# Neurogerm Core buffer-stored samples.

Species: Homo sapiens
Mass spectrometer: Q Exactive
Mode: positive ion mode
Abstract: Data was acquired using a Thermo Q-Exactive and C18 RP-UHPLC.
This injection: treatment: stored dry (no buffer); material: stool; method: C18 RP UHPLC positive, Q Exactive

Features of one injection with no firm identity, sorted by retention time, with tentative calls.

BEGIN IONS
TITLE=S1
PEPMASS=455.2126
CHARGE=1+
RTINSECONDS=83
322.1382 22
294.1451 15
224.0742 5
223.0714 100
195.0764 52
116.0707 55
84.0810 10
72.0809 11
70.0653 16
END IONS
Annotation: Best ion formula, uncertain: C20H31N4O8+. The call may need more than this one scan. (p = 0.58).
Peak formulas, by exact mass: 70.0653: C4H8N+ | 72.0809: C4H10N+ | 84.0810: C5H10N+ | 116.0707: C5H10NO2+ | 195.0764: C9H11N2O3+ | 223.0714: C10H11N2O4+ | 294.1451: C14H20N3O4+ | 322.1382: C15H20N3O5+
Chance of each structure for C20H32N4O9 [M+H-H2O]+: 0.10 CC(C)C(NC(=O)C1CCCN1C(=O)C(CCC(=O)O)NC(=O)C(N)CCC(=O)O)C(=O)O (in silico) | 0.90 other

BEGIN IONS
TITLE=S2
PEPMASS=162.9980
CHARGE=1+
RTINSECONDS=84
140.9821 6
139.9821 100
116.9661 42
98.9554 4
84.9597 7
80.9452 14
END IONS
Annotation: Reads as inorganic or metal-containing ion. (p = 0.80)

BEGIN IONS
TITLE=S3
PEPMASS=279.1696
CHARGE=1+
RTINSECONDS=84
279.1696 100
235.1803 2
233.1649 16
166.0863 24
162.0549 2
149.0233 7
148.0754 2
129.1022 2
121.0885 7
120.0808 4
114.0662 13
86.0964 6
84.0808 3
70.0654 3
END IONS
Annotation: Best ion formula, uncertain: C15H23N2O3+. (p = 0.82).
Peak formulas, by exact mass: 70.0654: C4H8N+ | 84.0808: C5H10N+ | 86.0964: C5H12N+ | 120.0808: C8H10N+ | 121.0885: C8H11N+• | 129.1022: C6H13N2O+ | 148.0754: C9H10NO+ | 149.0233: C8H5O3+ | 162.0549: C9H8NO2+ | 166.0863: C9H12NO2+ | 233.1649: C14H21N2O+ loss of CH2O2 | 235.1803: C14H23N2O+ loss of CO2 | 279.1696: precursor

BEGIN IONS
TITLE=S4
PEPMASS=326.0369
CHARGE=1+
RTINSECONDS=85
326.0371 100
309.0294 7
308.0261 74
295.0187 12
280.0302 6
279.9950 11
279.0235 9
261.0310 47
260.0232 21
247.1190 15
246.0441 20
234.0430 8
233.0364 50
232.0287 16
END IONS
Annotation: [M+H]+ of C11H11N5O3S2, probably Urothion, CSc1c(C(O)CO)sc2nc3nc(N)[nH]c(=O)c3nc12. (p = 0.77).
Peak formulas, by exact mass: 232.0287: C9H6N5OS+ loss of C2H6O2S | 233.0364: C9H7N5OS+• | 246.0441: C10H8N5OS+ loss of CH4O2S | 260.0232: C10H6N5O2S+ loss of CH6OS | 261.0310: C10H7N5O2S+• | 279.0235: C10H9N5OS2+• | 279.9950: C9H6N5O2S2+ loss of C2H6O | 295.0187: C10H9N5O2S2+• | 308.0261: C11H10N5O2S2+ loss of H2O | 326.0371: precursor
Chance of each structure for C11H11N5O3S2 [M+H]+: 0.77 Urothion, CSc1c(C(O)CO)sc2nc3nc(N)[nH]c(=O)c3nc12 | 0.23 other

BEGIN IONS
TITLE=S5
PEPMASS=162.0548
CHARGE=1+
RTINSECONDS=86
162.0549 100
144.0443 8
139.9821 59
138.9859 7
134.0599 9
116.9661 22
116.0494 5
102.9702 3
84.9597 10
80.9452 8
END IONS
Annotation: Reads as magnesium adduct ion (MgC3H12N3OS+). (p = 0.56)

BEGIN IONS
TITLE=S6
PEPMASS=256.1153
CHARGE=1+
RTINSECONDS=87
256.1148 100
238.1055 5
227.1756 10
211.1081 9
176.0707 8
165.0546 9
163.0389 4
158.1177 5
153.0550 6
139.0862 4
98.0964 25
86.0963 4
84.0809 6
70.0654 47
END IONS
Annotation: Precursor loses H2O to 238.1055. Small ions: 158.1177 C8H16NO2+, 98.0964 C6H12N+, 86.0963 C5H12N+, 84.0809 C5H10N+, 70.0654 C4H8N+. Commonly read as 70.0654 (proline immonium), though other structures fit. Tentative formulas, best first: C10H19NNaO5+ (66% of fragment height).

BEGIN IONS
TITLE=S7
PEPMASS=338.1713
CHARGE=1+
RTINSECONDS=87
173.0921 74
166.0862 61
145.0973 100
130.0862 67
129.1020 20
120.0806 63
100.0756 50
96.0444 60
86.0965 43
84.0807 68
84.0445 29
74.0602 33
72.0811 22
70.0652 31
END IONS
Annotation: [M+H]+ of C16H23N3O5; a weak lead is Thr-Ala-Phe, CC(NC(=O)C(N)C(C)O)C(=O)NC(Cc1ccccc1)C(=O)O or something close to it. (p = 0.51).
Peak formulas, by exact mass: 70.0652: C4H8N+ | 72.0811: C4H10N+ | 74.0602: C3H8NO+ | 84.0445: C4H6NO+ | 84.0807: C5H10N+ | 86.0965: C5H12N+ | 96.0444: C5H6NO+ | 100.0756: C5H10NO+ | 120.0806: C8H10N+ | 129.1020: C6H13N2O+ | 130.0862: C6H12NO2+ | 145.0973: C6H13N2O2+ | 166.0862: C9H12NO2+ | 173.0921: C7H13N2O3+
Chance of each structure for C16H23N3O5 [M+H]+: 0.27 Thr-Ala-Phe, CC(NC(=O)C(N)C(C)O)C(=O)NC(Cc1ccccc1)C(=O)O | 0.05 Ala-Thr-Phe, CC(N)C(=O)NC(C(=O)NC(Cc1ccccc1)C(=O)O)C(C)O | 0.68 other

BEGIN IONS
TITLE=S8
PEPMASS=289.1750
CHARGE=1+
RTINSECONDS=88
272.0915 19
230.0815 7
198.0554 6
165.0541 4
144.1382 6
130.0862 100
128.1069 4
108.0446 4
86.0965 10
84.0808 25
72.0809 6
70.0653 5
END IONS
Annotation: Ion C13H25N2O5+, likely [M+H]+ of C13H24N2O5; structure open. (p = 0.82).
Peak formulas, by exact mass: 70.0653: C4H8N+ | 72.0809: C4H10N+ | 84.0808: C5H10N+ | 86.0965: C5H12N+ | 108.0446: C6H6NO+ | 128.1069: C7H14NO+ | 130.0862: C6H12NO2+ | 144.1382: C8H18NO+

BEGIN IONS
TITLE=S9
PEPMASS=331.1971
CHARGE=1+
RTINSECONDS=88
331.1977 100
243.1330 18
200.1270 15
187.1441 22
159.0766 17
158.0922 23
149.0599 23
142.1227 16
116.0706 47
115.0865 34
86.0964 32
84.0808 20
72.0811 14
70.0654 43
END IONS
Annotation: Ion C14H27N4O5+, likely [M+H]+ of C14H26N4O5; structure open. (p = 0.76).
Peak formulas, by exact mass: 70.0654: C4H8N+ | 72.0811: C4H10N+ | 84.0808: C5H10N+ | 86.0964: C5H12N+ | 115.0865: C5H11N2O+ | 116.0706: C5H10NO2+ | 142.1227: C8H16NO+ | 149.0599: C9H9O2+ | 158.0922: C6H12N3O2+ | 159.0766: C6H11N2O3+ | 187.1441: C9H19N2O2+ | 243.1330: C11H19N2O4+ loss of C3H8N2O | 331.1977: precursor

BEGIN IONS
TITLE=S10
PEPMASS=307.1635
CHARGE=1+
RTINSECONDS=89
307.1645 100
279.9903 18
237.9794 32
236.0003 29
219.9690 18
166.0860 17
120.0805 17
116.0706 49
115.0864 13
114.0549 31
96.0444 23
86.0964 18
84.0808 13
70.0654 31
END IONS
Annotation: Best ion formula, uncertain: C16H23N2O4+. (p = 0.79).
Peak formulas, by exact mass: 70.0654: C4H8N+ | 84.0808: C5H10N+ | 86.0964: C5H12N+ | 96.0444: C5H6NO+ | 114.0549: C5H8NO2+ | 115.0864: C5H11N2O+ | 116.0706: C5H10NO2+ | 120.0805: C8H10N+ | 166.0860: C9H12NO2+ | 307.1645: precursor

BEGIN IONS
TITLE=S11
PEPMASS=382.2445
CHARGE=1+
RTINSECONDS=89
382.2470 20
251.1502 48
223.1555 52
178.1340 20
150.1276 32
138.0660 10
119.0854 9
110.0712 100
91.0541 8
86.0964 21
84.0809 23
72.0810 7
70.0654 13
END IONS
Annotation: [M+H]+ of C18H31N5O4; a weak lead is CCC(C)C(NC(=O)C(Cc1cnc[nH]1)NC(=O)C(N)CC(C)C)C(=O)O or something close to it. Class: Polypeptides. (p = 0.52).
Peak formulas, by exact mass: 70.0654: C4H8N+ | 72.0810: C4H10N+ | 84.0809: C5H10N+ | 86.0964: C5H12N+ | 91.0541: C7H7+ | 110.0712: C5H8N3+ | 119.0854: C9H11+ | 138.0660: C6H8N3O+ | 150.1276: C10H16N+ | 178.1340: C10H16N3+ | 223.1555: C11H19N4O+ | 251.1502: C12H19N4O2+ | 382.2470: precursor

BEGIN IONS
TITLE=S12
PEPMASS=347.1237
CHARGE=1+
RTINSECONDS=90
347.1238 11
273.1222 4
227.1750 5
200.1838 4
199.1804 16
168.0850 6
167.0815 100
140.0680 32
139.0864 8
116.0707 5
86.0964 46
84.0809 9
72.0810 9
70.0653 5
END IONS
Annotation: Small ions: 167.0815 C8H11N2O2+, 86.0964 C5H12N+, 84.0809 C5H10N+, 72.0810 C4H10N+, 70.0653 C4H8N+. Commonly read as 86.0964 (leucine or isoleucine immonium), though other structures fit.

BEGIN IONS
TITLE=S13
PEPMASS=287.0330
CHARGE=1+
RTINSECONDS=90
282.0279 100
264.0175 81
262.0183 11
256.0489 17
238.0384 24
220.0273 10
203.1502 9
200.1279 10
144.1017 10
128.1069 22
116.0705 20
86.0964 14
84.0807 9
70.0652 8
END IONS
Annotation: Small ions: 86.0964 C5H12N+, 84.0807 C5H10N+, 70.0652 C4H8N+.

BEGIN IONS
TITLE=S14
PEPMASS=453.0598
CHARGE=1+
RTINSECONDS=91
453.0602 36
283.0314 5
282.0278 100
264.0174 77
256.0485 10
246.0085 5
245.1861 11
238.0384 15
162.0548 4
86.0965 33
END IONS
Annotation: Tentative formulas, best first: C18H17N2O10S+ (90% of fragment height). If right, neutral C18H16N2O10S, [M+H]+. Under C18H17N2O10S+: peaks explained: 282.0278 C8H12NO8S+, 264.0174 C8H10NO7S+, 162.0548 C9H8NO2+.

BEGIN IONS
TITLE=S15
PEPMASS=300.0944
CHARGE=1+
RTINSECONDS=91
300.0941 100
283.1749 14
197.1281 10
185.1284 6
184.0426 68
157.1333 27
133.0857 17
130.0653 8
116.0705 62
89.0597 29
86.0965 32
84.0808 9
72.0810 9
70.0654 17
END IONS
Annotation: Ion C13H15N3NaO4+, likely [M+Na]+ of C13H15N3O4; structure open. This ion alone may not settle the call. (p = 0.77).
Peak formulas, by exact mass: 70.0654: C4H8N+ | 72.0810: C4H10N+ | 84.0808: C5H10N+ | 86.0965: C5H12N+ | 89.0597: C4H9O2+ | 116.0705: C5H10NO2+ | 130.0653: C9H8N+ | 300.0941: precursor

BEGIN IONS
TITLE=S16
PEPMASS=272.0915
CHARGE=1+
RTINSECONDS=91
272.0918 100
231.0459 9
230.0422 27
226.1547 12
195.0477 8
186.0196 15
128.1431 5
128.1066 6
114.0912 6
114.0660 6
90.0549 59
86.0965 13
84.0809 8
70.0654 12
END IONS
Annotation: Ion formula C15H14NO4+; adduct and structure open. This ion alone may not settle the call.

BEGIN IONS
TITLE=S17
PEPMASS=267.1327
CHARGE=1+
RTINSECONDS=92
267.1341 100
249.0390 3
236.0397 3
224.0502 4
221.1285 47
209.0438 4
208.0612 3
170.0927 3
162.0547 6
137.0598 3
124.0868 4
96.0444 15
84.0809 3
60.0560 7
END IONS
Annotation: Best ion formula, uncertain: C13H19N2O4+. A better scan would help confirm this. (p = 0.80).
Peak formulas, by exact mass: 84.0809: C5H10N+ | 96.0444: C5H6NO+ | 137.0598: C8H9O2+ | 162.0547: C9H8NO2+ | 208.0612: C10H10NO4+ loss of C3H9N | 221.1285: C12H17N2O2+ loss of CH2O2 | 267.1341: precursor

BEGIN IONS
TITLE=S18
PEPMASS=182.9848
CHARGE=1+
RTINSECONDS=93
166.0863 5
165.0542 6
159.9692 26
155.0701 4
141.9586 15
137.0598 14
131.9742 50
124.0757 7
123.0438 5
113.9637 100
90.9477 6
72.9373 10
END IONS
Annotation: Reads as inorganic or metal-containing ion. (p = 0.80)

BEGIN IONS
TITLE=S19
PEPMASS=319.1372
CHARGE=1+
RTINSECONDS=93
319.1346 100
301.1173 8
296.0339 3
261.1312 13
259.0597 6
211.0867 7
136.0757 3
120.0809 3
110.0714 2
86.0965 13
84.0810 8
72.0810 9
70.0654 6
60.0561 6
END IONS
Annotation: Small ions: 136.0757 C8H10NO+, 120.0809 C8H10N+, 86.0965 C5H12N+, 84.0810 C5H10N+, 72.0810 C4H10N+, 70.0654 C4H8N+. Commonly read as 136.0757 (tyrosine immonium), 120.0809 (phenylalanine immonium), 86.0965 (leucine or isoleucine immonium), though other structures fit.

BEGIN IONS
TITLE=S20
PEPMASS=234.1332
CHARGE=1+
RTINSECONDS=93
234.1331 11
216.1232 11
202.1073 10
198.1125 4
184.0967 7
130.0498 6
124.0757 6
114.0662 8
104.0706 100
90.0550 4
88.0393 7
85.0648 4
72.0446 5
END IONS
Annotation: Tentatively Methyl pantothenate, COC(=O)CCNC(=O)C(O)C(C)(C)CO (C10H19NO5, [M+H]+). Class: Carboxylic acids and derivatives. (p = 0.65).
Peak formulas, by exact mass: 72.0446: C3H6NO+ | 85.0648: C5H9O+ | 88.0393: C3H6NO2+ | 90.0550: C3H8NO2+ | 104.0706: C4H10NO2+ | 124.0757: C7H10NO+ | 130.0498: C5H8NO3+ | 184.0967: C9H14NO3+ loss of CH6O2 | 198.1125: C10H16NO3+ loss of 2 H2O | 202.1073: C9H16NO4+ loss of CH4O | 216.1232: C10H18NO4+ loss of H2O | 234.1331: precursor
Chance of each structure for C10H19NO5 [M+H]+: 0.65 Methyl pantothenate, COC(=O)CCNC(=O)C(O)C(C)(C)CO | 0.35 other

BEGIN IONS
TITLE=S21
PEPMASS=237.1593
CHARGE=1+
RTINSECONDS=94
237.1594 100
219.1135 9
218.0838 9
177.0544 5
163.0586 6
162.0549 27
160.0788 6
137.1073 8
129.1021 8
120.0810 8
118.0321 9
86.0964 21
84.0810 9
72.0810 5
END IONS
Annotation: Best ion formula, uncertain: C13H21N2O2+.

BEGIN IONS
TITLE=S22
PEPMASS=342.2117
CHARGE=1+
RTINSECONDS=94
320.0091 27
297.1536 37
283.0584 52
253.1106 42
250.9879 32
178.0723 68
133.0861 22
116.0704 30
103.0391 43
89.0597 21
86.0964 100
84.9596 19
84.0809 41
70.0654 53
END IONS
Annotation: Ion formula C14H32NO8+; adduct and structure open. A better scan would help confirm this. (p = 0.92).
Peak formulas, by exact mass: 89.0597: C4H9O2+ | 103.0391: C4H7O3+ | 133.0861: C6H13O3+ | 297.1536: C12H25O8+ loss of C2H7N

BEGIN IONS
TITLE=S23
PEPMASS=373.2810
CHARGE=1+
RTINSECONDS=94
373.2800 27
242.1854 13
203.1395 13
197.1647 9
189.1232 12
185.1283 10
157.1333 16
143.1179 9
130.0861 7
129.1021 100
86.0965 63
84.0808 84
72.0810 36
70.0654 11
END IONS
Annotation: [M+H]+ of C18H36N4O4; a weak lead is Lys-Ile-Leu, CCC(C)C(NC(=O)C(N)CCCCN)C(=O)NC(CC(C)C)C(=O)O or something close to it. (p = 0.52).
Peak formulas, by exact mass: 70.0654: C4H8N+ | 72.0810: C4H10N+ | 84.0808: C5H10N+ | 86.0965: C5H12N+ | 129.1021: C6H13N2O+ | 130.0861: C6H12NO2+ | 143.1179: C7H15N2O+ | 157.1333: C8H17N2O+ | 185.1283: C9H17N2O2+ | 189.1232: C8H17N2O3+ | 197.1647: C11H21N2O+ | 203.1395: C9H19N2O3+ | 242.1854: C12H24N3O2+ | 373.2800: precursor

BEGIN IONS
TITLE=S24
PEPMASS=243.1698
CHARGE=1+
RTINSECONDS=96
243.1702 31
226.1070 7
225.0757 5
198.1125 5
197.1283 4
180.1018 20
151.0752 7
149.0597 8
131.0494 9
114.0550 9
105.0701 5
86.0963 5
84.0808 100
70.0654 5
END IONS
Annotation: Ion C12H23N2O3+, likely [M+H]+ of C12H22N2O3; structure open. Class: Carboxylic acids and derivatives. (p = 0.70).
Peak formulas, by exact mass: 70.0654: C4H8N+ | 84.0808: C5H10N+ | 86.0963: C5H12N+ | 105.0701: C8H9+ | 114.0550: C5H8NO2+ | 131.0494: C9H7O+ | 151.0752: C9H11O2+ loss of C3H12N2O | 180.1018: C10H14NO2+ loss of C2H9NO | 197.1283: C10H17N2O2+ loss of C2H6O | 198.1125: C10H16NO3+ loss of C2H7N | 243.1702: precursor

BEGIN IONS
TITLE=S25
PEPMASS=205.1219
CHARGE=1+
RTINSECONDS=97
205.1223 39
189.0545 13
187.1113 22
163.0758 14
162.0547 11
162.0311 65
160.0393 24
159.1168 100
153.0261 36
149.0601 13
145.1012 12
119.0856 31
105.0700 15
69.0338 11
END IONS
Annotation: Precursor loses H2O to 187.1113, C3H6 to 163.0758, CH2O2 to 159.1168, C4H8 to 149.0601. Small ions: 159.1168 C12H15+, 145.1012 C11H13+, 119.0856 C9H11+, 105.0700 C8H9+, 69.0338 C4H5O+.

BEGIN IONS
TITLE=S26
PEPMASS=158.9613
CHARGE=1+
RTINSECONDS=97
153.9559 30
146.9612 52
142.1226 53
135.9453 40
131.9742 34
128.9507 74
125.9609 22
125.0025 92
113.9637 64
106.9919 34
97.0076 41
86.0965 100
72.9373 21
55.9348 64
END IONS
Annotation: Reads as inorganic or metal-containing ion. (p = 0.80)

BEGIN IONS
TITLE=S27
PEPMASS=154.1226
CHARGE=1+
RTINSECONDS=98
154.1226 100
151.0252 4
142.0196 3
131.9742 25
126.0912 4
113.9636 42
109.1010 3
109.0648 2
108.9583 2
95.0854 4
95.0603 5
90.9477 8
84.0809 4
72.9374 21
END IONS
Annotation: Best ion formula, uncertain: C9H16NO+.

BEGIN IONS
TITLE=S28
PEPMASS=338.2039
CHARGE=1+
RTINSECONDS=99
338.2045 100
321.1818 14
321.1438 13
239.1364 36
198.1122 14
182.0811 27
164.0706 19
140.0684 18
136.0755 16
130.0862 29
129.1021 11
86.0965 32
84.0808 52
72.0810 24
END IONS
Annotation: Best ion formula, uncertain: C15H29N3NaO4+. The call may need more than this one scan. (p = 0.50).
Peak formulas, by exact mass: 72.0810: C4H10N+ | 84.0808: C5H10N+ | 86.0965: C5H12N+ | 129.1021: C6H13N2O+ | 130.0862: C6H12NO2+ | 136.0755: C8H10NO+ | 140.0684: C5H11NNaO2+ | 164.0706: C9H10NO2+ | 182.0811: C9H12NO3+ | 198.1122: C10H16NO3+ | 239.1364: C10H20N2NaO3+ loss of C5H9NO | 338.2045: precursor

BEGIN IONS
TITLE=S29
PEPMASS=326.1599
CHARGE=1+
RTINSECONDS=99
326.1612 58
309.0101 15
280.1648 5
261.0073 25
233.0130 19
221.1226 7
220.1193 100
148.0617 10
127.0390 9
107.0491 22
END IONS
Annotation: Best ion formula, uncertain: C17H20N5O2+. (p = 0.58).
Peak formulas, by exact mass: 107.0491: C7H7O+ | 148.0617: C6H6N5+ | 220.1193: C10H14N5O+ | 326.1612: precursor
Chance of each structure for C17H19N5O2 [M+H]+: 0.50 4-[[[9-(oxan-2-yl)purin-6-yl]amino]methyl]phenol, Oc1ccc(CNc2ncnc3c2ncn3C2CCCCO2)cc1 | 0.50 other
